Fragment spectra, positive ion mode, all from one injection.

dict(spectrum_id="F1", prec_mz=295.1515, moz=[123.041, 123.081, 165.088, 179.067, 183.063, 195.099, 223.093, 235.095, 235.132, 236.096, 237.109, 293.132, 293.170, 295.151], rel=[194, 81, 79, 800, 77, 237, 80, 110, 105, 116, 999, 164, 180, 183], label=["", "C8H11O+ (loss of C6H13NaO4)", "C8H14NaO2+ (loss of C6H10O3)", "", "", "", "C10H16NaO4+ (loss of C4H8O)", "C11H16NaO4+ (loss of C3H8O)", "", "", "", "", "", ""])
-> Ion formula probably C14H24NaO5+. Retention time: 10.0 min.
Structure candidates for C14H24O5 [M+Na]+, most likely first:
  1,2-bis[(4S)-2,2-dimethyl-1,3-dioxolan-4-yl]but-3-en-2-ol, C=CC(O)(CC1COC(C)(C)O1)C1COC(C)(C)O1 16%
  other 84%

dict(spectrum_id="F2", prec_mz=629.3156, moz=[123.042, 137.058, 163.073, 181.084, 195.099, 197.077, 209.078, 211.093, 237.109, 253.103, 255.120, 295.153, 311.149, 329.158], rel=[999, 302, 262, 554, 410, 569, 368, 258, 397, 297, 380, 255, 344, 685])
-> Ranked ion formulas (unconfirmed): C29H50NaO13+, score 0.13. Retention time: 10.5 min.

dict(spectrum_id="F3", prec_mz=537.2514, moz=[123.043, 181.081, 209.075, 265.106, 293.139, 295.149, 307.149, 464.220, 465.230, 477.227, 510.267, 535.255, 535.374, 537.248], rel=[87, 49, 51, 48, 49, 68, 56, 230, 99, 49, 48, 72, 161, 999], label=["", "", "", "", "C17H17N4O+", "", "C24H19+", "C31H30NO3+ (loss of CH3N3O)", "C29H29N4O2+ (loss of C3H4O2)", "C30H29N4O2+ (loss of C2H4O2)", "", "", "", "C32H33N4O4+ (precursor)"])
-> C32H33N4O4+; most likely C32H32N4O4 as [M+H]+. No structure assigned. A better scan would help confirm this. Retention time: 7.3 min.
Structure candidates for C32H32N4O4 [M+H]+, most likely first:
  C=Cc1c(C)c2cc3nc(cc4[nH]c(cc5nc(cc1[nH]2)C(C)=C5CC)c(C)c4C(=O)O)C(CCC(=O)O)=C3C 8%
  CCC1=C(C)C2=CC3=NC(=CC4=NC(=CC5=NC(=CC1=N2)C(C)=C5)C(C)=C4CCC(=O)O)C(CCC(=O)O)=C3C 4%
  other 88%

dict(spectrum_id="F4", prec_mz=441.2098, moz=[123.041, 137.058, 181.084, 183.063, 193.082, 195.098, 197.078, 209.078, 237.109, 251.125, 255.118, 267.119, 295.151, 311.147], rel=[999, 334, 490, 230, 243, 337, 331, 349, 633, 298, 295, 228, 284, 225], label=["", "", "", "", "", "", "", "", "", "C12H20NaO4+ (loss of C8H14O5)", "", "C12H20NaO5+ (loss of C8H14O4)", "", ""])
-> C20H34NaO9+; most likely C20H34O9 as [M+Na]+. No structure assigned. A better scan would help confirm this. Retention time: 10.5 min.

dict(spectrum_id="F5", prec_mz=338.3419, moz=[83.086, 95.085, 97.066, 97.102, 100.075, 107.085, 109.100, 111.081, 114.092, 121.101, 135.117, 149.133, 209.078, 338.343], rel=[848, 508, 428, 999, 757, 668, 588, 518, 453, 707, 818, 478, 446, 504], label=["C6H11+", "C7H11+", "C6H9O+", "C7H13+", "C5H10NO+", "C8H11+", "C8H13+", "C7H11O+", "C6H12NO+", "C9H13+", "C10H15+", "C11H17+ (loss of C11H27NO)", "", "C22H44NO+ (precursor)"])
-> C22H44NO+; most likely C22H43NO as [M+H]+. No structure assigned. Likely class: Fatty Acyls. Retention time: 10.0 min.

dict(spectrum_id="F6", prec_mz=338.3420, moz=[83.085, 95.085, 97.065, 97.101, 100.077, 107.085, 109.100, 111.080, 114.092, 121.101, 125.095, 135.117, 149.131, 338.342], rel=[702, 670, 354, 750, 565, 661, 531, 586, 605, 729, 448, 999, 461, 425], label=["C6H11+", "C7H11+", "C6H9O+", "C7H13+", "C5H10NO+", "C8H11+", "C8H13+", "C7H11O+", "C6H12NO+", "C9H13+", "C8H13O+", "C10H15+", "C11H17+ (loss of C11H27NO)", "C22H44NO+ (precursor)"])
-> C22H44NO+; most likely C22H43NO as [M+H]+. No structure assigned. Likely class: Fatty Acyls. Retention time: 9.5 min.

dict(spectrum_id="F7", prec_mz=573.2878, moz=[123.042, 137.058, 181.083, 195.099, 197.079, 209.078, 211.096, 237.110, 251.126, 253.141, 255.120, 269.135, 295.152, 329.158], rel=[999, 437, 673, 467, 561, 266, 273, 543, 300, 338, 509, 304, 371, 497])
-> Ranked ion formulas (unconfirmed): C26H46NaO12+, score 0.11. Retention time: 10.1 min.

dict(spectrum_id="F8", prec_mz=515.2473, moz=[123.041, 137.057, 181.084, 195.100, 197.079, 209.076, 221.116, 223.094, 237.110, 239.123, 251.125, 255.120, 267.120, 325.162], rel=[999, 469, 618, 435, 430, 286, 215, 212, 453, 220, 210, 504, 210, 256], label=["", "", "", "", "", "", "", "C10H16NaO4+", "", "", "C12H20NaO4+", "", "C12H20NaO5+", ""])
-> Ion formula probably C23H40NaO11+. A better scan would help confirm this. Retention time: 9.8 min.

dict(spectrum_id="F9", prec_mz=409.3096, moz=[109.101, 121.062, 135.117, 147.116, 159.116, 181.083, 189.128, 203.143, 217.159, 237.110, 243.171, 351.176, 366.259, 409.310], rel=[25, 28, 32, 27, 24, 24, 38, 76, 173, 29, 37, 27, 26, 999], label=["C8H13+", "", "C10H15+", "", "C12H15+", "", "C13H17O+", "C14H19O+", "C15H21O+ (loss of C13H20O)", "", "", "", "", "C28H41O2+ (precursor)"])
-> C28H41O2+; most likely C28H40O2 as [M+H]+. No structure assigned. A better scan would help confirm this. Retention time: 7.5 min.
Structure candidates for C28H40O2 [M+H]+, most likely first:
  CC1CC(=O)CC2(C)C1CCC1(C)C2CC=C2C3=C(CCC(C)(C)C3=O)CCC21C 16%
  CC1(C)CC(=O)C2=C(C1)C1=CCC3C(C)(CCC4C(C)(C)C(=O)CCC43C)C1CC2 9%
  other 75%

dict(spectrum_id="F10", prec_mz=441.2097, moz=[121.063, 123.042, 137.056, 179.069, 181.084, 183.060, 193.082, 197.079, 209.076, 235.131, 237.109, 251.124, 255.120, 295.154], rel=[323, 999, 311, 355, 579, 281, 391, 291, 330, 304, 560, 391, 454, 336], label=["", "", "", "", "", "", "", "", "", "", "", "C12H20NaO4+ (loss of C8H14O5)", "", ""])
-> C20H34NaO9+; most likely C20H34O9 as [M+Na]+. No structure assigned. A better scan would help confirm this. Retention time: 10.0 min.

dict(spectrum_id="F11", prec_mz=443.3509, moz=[95.085, 107.085, 123.042, 123.081, 123.118, 135.117, 147.118, 149.132, 163.147, 177.164, 178.167, 189.164, 203.179, 237.107], rel=[121, 182, 124, 143, 184, 168, 142, 154, 126, 999, 188, 172, 277, 150], label=["C7H11+", "C8H11+", "", "C8H11O+", "C9H15+", "C10H15+", "C11H15+", "C11H17+", "C12H19+", "C13H21+", "", "C14H21+", "C15H23+", ""])
-> C29H47O3+; most likely C29H46O3 as [M+H]+. No structure assigned. Likely class: Prenol lipids. Retention time: 7.2 min.

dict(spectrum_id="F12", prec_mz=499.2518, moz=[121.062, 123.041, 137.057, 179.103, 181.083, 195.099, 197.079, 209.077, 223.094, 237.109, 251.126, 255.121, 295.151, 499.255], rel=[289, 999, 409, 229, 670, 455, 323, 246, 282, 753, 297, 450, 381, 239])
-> Ranked ion formulas (unconfirmed): C23H40NaO10+, score 0.13. Retention time: 10.3 min.

dict(spectrum_id="F13", prec_mz=351.1777, moz=[123.041, 179.067, 181.083, 193.083, 209.079, 223.095, 235.092, 237.109, 291.155, 293.136, 294.137, 349.162, 349.196, 351.177], rel=[305, 234, 196, 184, 185, 172, 442, 394, 241, 999, 233, 351, 324, 547], label=["", "", "", "", "", "", "C11H16NaO4+ (loss of C6H12O2)", "", "C15H24NaO4+ (loss of C2H4O2)", "C14H22NaO5+ (loss of C3H6O)", "", "", "", "C17H28NaO6+ (precursor)"])
-> C17H28NaO6+; most likely C17H28O6 as [M+Na]+. No structure assigned. Retention time: 10.3 min.

dict(spectrum_id="F14", prec_mz=607.2939, moz=[123.041, 137.057, 181.085, 197.078, 209.079, 255.121, 295.154, 329.156, 461.230, 505.228, 547.270, 548.272, 549.277, 607.292], rel=[75, 37, 42, 45, 27, 26, 31, 33, 45, 28, 233, 84, 36, 999], label=["", "", "", "", "", "", "", "C23H21O2+", "C29H33O5+ (loss of C7H6N4)", "C31H29N4O3+ (loss of C5H10O2)", "C34H35N4O3+ (loss of C2H4O2)", "", "", ""])
-> Ion formula probably C36H39N4O5+. A better scan would help confirm this. Retention time: 8.6 min.

dict(spectrum_id="F15", prec_mz=311.1463, moz=[83.086, 97.065, 109.099, 111.081, 121.062, 123.042, 123.080, 135.116, 179.069, 181.083, 183.065, 237.112, 253.142, 309.167], rel=[233, 306, 247, 243, 232, 238, 380, 229, 383, 999, 256, 355, 228, 205], label=["C6H11+", "C6H9O+", "", "C7H11O+", "", "", "C8H11O+ (loss of C6H13NaO5)", "C10H15+ (loss of C4H9NaO6)", "", "", "", "", "", ""])
-> Ion formula probably C14H24NaO6+. A better scan would help confirm this. Retention time: 9.2 min.

dict(spectrum_id="F16", prec_mz=425.2152, moz=[123.042, 137.058, 179.068, 181.083, 193.085, 195.100, 197.078, 223.095, 235.129, 237.108, 293.135, 295.151, 423.238, 425.217], rel=[922, 389, 443, 588, 339, 465, 352, 474, 345, 999, 305, 617, 369, 430], label=["", "", "", "", "", "", "", "C10H16NaO4+", "", "", "C14H22NaO5+ (loss of C6H12O3)", "", "", "C20H34NaO8+ (precursor)"])
-> C20H34NaO8+; most likely C20H34O8 as [M+Na]+. No structure assigned. Retention time: 10.5 min.

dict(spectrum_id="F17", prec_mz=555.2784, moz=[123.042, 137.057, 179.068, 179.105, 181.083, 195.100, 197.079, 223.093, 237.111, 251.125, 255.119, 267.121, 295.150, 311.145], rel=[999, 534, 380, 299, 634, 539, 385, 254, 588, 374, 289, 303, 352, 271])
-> Ranked ion formulas (unconfirmed): C26H44NaO11+, score 0.13. Retention time: 10.3 min.

dict(spectrum_id="F18", prec_mz=483.2550, moz=[121.061, 123.042, 137.057, 179.067, 181.084, 195.099, 209.078, 221.114, 223.093, 235.129, 237.110, 295.151, 481.249, 483.254], rel=[298, 868, 298, 414, 731, 394, 435, 318, 301, 425, 999, 356, 450, 425], label=["", "", "", "", "", "", "", "C11H18NaO3+", "C10H16NaO4+", "", "", "", "", ""])
-> Ion formula probably C23H40NaO9+. A better scan would help confirm this. Retention time: 10.1 min.

dict(spectrum_id="F19", prec_mz=367.1730, moz=[121.062, 123.041, 179.067, 179.103, 181.083, 183.063, 193.085, 209.078, 223.094, 237.109, 307.151, 309.166, 365.193, 367.170], rel=[257, 437, 397, 222, 347, 281, 290, 456, 298, 999, 289, 321, 347, 217], label=["", "", "", "C9H16NaO2+ (loss of C8H12O5)", "", "", "", "", "C10H16NaO4+ (loss of C7H12O3)", "", "C15H24NaO5+ (loss of C2H4O2)", "C15H26NaO5+ (loss of C2H2O2)", "", "C17H28NaO7+ (precursor)"])
-> C17H28NaO7+; most likely C17H28O7 as [M+Na]+. No structure assigned. A better scan would help confirm this. Retention time: 10.4 min.

dict(spectrum_id="F20", prec_mz=385.1833, moz=[121.063, 123.041, 137.058, 164.080, 179.069, 179.104, 181.083, 183.062, 197.080, 223.094, 237.111, 255.120, 295.150, 383.202], rel=[510, 654, 317, 141, 156, 202, 310, 483, 247, 144, 279, 999, 146, 149], label=["", "", "", "", "", "C9H16NaO2+", "", "", "", "C10H16NaO4+ (loss of C7H14O4)", "", "", "", ""])
-> Ion formula probably C17H30NaO8+. Retention time: 9.9 min.

dict(spectrum_id="F21", prec_mz=459.2202, moz=[121.063, 123.042, 137.058, 138.062, 165.052, 179.065, 181.083, 183.063, 195.098, 197.079, 237.109, 255.121, 269.133, 329.155], rel=[338, 999, 729, 276, 226, 272, 455, 550, 373, 479, 359, 788, 396, 277], label=["", "", "", "", "C7H10NaO3+", "", "", "", "", "", "", "", "", "C14H26NaO7+ (loss of C6H10O3)"])
-> Ion formula probably C20H36NaO10+. This ion alone may not settle the call. Retention time: 10.1 min.

dict(spectrum_id="F22", prec_mz=295.1514, moz=[123.041, 165.089, 179.068, 180.072, 181.081, 195.100, 221.118, 235.093, 235.133, 237.109, 238.112, 293.136, 293.171, 295.153], rel=[135, 59, 999, 71, 112, 169, 55, 110, 68, 811, 113, 160, 110, 181], label=["", "C8H14NaO2+ (loss of C6H10O3)", "", "", "", "", "C13H17O3+ (loss of CH7NaO2)", "C11H16NaO4+ (loss of C3H8O)", "", "", "", "", "", ""])
-> Ion formula probably C14H24NaO5+. Retention time: 10.4 min.
Structure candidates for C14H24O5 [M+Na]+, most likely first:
  1,2-bis[(4S)-2,2-dimethyl-1,3-dioxolan-4-yl]but-3-en-2-ol, C=CC(O)(CC1COC(C)(C)O1)C1COC(C)(C)O1 16%
  other 84%

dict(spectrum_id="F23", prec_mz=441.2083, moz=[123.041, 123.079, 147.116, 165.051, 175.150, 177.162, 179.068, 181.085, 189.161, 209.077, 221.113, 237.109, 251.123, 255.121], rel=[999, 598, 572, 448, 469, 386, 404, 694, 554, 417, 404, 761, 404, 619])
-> Ion formula probably C22H33O9+. A better scan would help confirm this. Much of the strong signal is not assigned to this ion. Retention time: 7.4 min.

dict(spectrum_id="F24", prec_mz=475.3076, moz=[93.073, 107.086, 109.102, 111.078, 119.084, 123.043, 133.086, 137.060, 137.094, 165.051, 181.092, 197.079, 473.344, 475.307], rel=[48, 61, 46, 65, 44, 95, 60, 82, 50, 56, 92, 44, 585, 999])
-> Low-mass fragments fit 109.102 C8H13+, 107.086 C8H11+. Retention time: 7.1 min.

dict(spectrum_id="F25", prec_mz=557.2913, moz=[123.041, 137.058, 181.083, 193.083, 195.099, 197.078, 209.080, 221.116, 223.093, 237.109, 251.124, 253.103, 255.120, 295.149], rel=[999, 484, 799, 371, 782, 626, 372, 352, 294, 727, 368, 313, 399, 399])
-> Ranked ion formulas (unconfirmed): C26H46NaO11+, score 0.09. Retention time: 10.4 min.

dict(spectrum_id="F26", prec_mz=385.1833, moz=[121.062, 123.041, 125.020, 137.057, 179.067, 181.083, 183.063, 195.099, 197.078, 237.109, 255.120, 256.120, 311.150, 385.187], rel=[425, 669, 212, 349, 262, 279, 483, 160, 228, 309, 999, 167, 163, 143], label=["", "", "C4H6NaO3+", "", "", "", "", "", "", "", "", "", "C16H23O6+ (loss of CH7NaO2)", "C17H30NaO8+ (precursor)"])
-> Ion formula probably C17H30NaO8+. Retention time: 10.4 min.

dict(spectrum_id="F27", prec_mz=459.2200, moz=[121.063, 123.041, 137.058, 138.064, 165.052, 179.103, 181.083, 183.063, 197.078, 237.109, 251.121, 255.119, 269.137, 329.158], rel=[172, 999, 689, 188, 205, 244, 542, 413, 410, 195, 170, 448, 422, 268], label=["", "", "", "", "C7H10NaO3+", "C9H16NaO2+", "", "", "", "", "", "", "", ""])
-> Ion formula probably C20H36NaO10+. This ion alone may not settle the call. Retention time: 9.6 min.

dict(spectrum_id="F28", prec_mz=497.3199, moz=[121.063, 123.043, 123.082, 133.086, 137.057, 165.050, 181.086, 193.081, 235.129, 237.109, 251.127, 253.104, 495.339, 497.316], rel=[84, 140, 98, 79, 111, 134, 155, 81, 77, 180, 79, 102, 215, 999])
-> Low-mass fragments fit 123.082 C8H11O+. Retention time: 7.1 min.

dict(spectrum_id="F29", prec_mz=411.3260, moz=[95.086, 119.087, 121.102, 123.043, 147.116, 161.132, 175.112, 189.163, 203.143, 203.177, 217.158, 218.160, 368.272, 411.327], rel=[57, 53, 43, 45, 65, 53, 39, 38, 191, 48, 214, 37, 48, 999], label=["C7H11+", "C9H11+", "C9H13+", "", "C11H15+", "C12H17+", "C12H15O+", "C14H21+", "C14H19O+", "", "C15H21O+ (loss of C13H22O)", "", "", "C28H43O2+ (precursor)"])
-> Ion formula probably C28H43O2+. Retention time: 7.2 min.

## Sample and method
Sample origin: Ceratotherium simum simum
MS platform: maXis
Preparation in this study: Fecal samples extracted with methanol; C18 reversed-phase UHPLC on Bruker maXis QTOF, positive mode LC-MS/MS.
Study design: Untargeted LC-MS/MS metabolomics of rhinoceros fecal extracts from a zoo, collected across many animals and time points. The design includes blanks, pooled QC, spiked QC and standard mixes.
Sample: method: C18 UHPLC, Bruker maXis QTOF, positive mode; extract: methanol; material: feces
Study: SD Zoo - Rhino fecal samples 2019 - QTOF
Tags: rhino, transition, fecal metabolome
MassIVE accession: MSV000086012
